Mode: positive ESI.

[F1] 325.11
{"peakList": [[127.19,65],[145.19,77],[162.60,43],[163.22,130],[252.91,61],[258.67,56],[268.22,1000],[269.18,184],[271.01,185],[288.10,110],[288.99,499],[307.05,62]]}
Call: Ion formula probably C12H21O10+. The call may need more than this one scan. Eluted at 381 s. Collision energy 35.

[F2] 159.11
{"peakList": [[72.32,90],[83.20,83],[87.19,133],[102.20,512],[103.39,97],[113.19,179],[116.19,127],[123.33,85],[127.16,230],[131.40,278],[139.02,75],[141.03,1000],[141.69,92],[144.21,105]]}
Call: Ion formula probably C7H15N2O2+. The call may need more than this one scan. Eluted at 413 s. Collision energy 35.

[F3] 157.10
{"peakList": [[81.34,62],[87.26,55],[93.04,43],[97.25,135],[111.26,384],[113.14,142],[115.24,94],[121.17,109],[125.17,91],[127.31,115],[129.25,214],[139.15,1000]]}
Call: Ion formula probably C7H13N2O2+. The call may need more than this one scan. Eluted at 385 s. Collision energy 35.

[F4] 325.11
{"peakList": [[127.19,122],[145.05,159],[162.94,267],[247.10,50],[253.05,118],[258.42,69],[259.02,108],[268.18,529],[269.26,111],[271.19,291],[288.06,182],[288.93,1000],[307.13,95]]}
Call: Ion formula probably C12H21O10+. The call may need more than this one scan. Eluted at 396 s. Collision energy 35.

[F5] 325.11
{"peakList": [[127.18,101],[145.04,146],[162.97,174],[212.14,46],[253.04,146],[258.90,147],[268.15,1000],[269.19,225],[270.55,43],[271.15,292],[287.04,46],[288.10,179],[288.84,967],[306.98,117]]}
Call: Ion formula probably C12H21O10+. The call may need more than this one scan. Eluted at 379 s. Collision energy 35.

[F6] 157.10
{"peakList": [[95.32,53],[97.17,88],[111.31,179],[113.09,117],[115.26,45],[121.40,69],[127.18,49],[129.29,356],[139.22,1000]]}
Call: Ion formula probably C7H13N2O2+. The call may need more than this one scan. Eluted at 395 s. Collision energy 35.

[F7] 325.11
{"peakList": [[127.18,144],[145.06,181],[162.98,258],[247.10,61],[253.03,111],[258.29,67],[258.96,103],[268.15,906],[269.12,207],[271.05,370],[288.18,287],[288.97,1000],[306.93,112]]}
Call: Ion formula probably C12H21O10+. The call may need more than this one scan. Eluted at 398 s. Collision energy 35.

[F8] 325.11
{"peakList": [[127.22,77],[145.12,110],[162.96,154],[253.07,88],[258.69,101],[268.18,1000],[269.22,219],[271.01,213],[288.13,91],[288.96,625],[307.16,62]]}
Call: Ion formula probably C12H21O10+. The call may need more than this one scan. Eluted at 400 s. Collision energy 35.
